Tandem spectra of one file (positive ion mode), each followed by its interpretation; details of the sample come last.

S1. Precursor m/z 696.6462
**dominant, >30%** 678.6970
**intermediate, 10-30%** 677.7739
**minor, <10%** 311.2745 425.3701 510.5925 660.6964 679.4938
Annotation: Ion formula probably C43H86NO5+. Much of the strong signal is not assigned to this ion. RT = 25.1 min

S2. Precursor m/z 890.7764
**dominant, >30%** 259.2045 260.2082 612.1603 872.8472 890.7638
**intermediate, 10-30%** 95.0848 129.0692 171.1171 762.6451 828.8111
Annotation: Low-mass fragments fit 171.1171 C13H15+, 129.0692 C10H9+, 95.0848 C7H11+. RT = 25.2 min

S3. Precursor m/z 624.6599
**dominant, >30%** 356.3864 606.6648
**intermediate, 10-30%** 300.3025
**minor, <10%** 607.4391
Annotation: Ion formula probably C41H86NO2+. A better scan would help confirm this. RT = 25.2 min

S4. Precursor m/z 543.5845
**dominant, >30%** 95.0849 [C7H11+] 97.1005 [C7H13+] 109.1006 [C8H13+] 111.1162 [C8H15+] 123.1163 [C9H15+] 543.5850 [C39H75+ (precursor)]
**intermediate, 10-30%** 125.1319 [C9H17+] 137.1320 [C10H17+] 151.1475 [C11H19+] 319.3346 [C23H43+]
Annotation: Ion formula probably C39H75+. RT = 25.2 min

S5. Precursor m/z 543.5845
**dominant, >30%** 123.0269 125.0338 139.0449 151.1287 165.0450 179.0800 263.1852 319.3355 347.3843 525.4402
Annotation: Ion formula probably C39H75+. A better scan would help confirm this. Much of the strong signal is not assigned to this ion. RT = 25.2 min

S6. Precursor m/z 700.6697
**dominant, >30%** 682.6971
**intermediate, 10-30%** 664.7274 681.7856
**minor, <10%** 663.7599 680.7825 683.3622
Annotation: The ion is C43H88NO5+. The selected precursor is its M+2 isotope peak. RT = 25.2 min

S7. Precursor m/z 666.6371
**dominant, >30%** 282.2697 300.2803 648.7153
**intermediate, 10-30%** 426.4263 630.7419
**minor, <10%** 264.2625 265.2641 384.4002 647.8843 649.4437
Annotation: Ion formula probably C42H84NO4+. A better scan would help confirm this. Much of the strong signal is not assigned to this ion. RT = 25.2 min

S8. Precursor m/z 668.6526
**dominant, >30%** 264.2679 [C18H34N+] 282.2784 [C18H36NO+] 300.2889 [C18H38NO2+] 650.6429 [C42H84NO3+ (loss of H2O)]
**intermediate, 10-30%** 265.2519 [C18H33O+] 318.2993 [C18H40NO3+] 368.3878 [C24H50NO+] 632.6332 [C42H82NO2+ (loss of 2 H2O)]
**minor, <10%** 252.2680 [C17H34N+] 668.6461 [C42H86NO4+ (precursor)]
Annotation: Likely the lipid Cer 42:0;O3 (C42H85NO4, [M+H]+). RT = 25.2 min

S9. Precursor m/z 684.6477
**dominant, >30%** 264.2676 [C18H34N+] 282.2782 [C18H36NO+] 300.2886 [C18H38NO2+] 648.6268 [C42H82NO3+ (loss of 2 H2O)] 666.6374 [C42H84NO4+ (loss of H2O)]
**intermediate, 10-30%** 265.2519 [C18H33O+]
**minor, <10%** 252.2679 [C17H34N+] 318.2993 [C18H40NO3+] 384.3826 [C24H50NO2+] 630.6155 [C42H80NO2+ (loss of 3 H2O)]
Annotation: A weak lead: Cer 42:0;O4, C42H85NO5, [M+H]+. RT = 25.2 min

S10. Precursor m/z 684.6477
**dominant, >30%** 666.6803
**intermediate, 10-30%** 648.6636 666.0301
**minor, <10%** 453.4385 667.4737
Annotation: The ion is C42H86NO5+. A better scan would help confirm this. Much of the strong signal is not assigned to this ion. RT = 25.2 min

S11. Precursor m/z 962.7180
**dominant, >30%** 643.5085
**intermediate, 10-30%** 359.2415 [C19H35O6+] 944.9799 945.8084
**minor, <10%** 267.1649 285.1957 644.2950 645.6102 927.8115 943.9866
Annotation: The ion is C63H96NO6+. Likely class: Glycerolipids. A better scan would help confirm this. RT = 25.3 min

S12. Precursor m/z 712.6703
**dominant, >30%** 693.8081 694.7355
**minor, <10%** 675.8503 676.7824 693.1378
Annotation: The ion is C44H88NO5+. The selected precursor is its M+2 isotope peak. RT = 25.3 min

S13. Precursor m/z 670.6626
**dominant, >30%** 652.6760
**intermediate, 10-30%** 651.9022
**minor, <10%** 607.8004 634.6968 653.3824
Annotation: Reads as inorganic or metal-containing ion. RT = 25.3 min

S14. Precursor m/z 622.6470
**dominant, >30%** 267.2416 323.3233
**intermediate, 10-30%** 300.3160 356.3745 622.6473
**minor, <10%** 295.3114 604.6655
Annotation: Ion formula probably C41H84NO2+. A better scan would help confirm this. Much of the strong signal is not assigned to this ion. RT = 25.3 min

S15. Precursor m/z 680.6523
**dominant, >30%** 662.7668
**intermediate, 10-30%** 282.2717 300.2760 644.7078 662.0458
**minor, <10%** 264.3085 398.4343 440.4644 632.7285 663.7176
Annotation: Ion formula probably C43H86NO4+. Much of the strong signal is not assigned to this ion. RT = 25.3 min

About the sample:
Source given for the study: soil microbial community
Instrument: LTQ Orbitrap Velos Pro
Study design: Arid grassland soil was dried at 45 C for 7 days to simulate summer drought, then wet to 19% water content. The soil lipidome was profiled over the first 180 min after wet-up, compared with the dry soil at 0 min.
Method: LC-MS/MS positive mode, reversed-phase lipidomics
Time: 30 min after wet-up
Treatment: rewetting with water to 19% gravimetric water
Material: arid grassland soil
Data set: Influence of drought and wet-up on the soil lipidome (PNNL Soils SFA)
Tags: soil lipidomics, drought, wet-up
MassIVE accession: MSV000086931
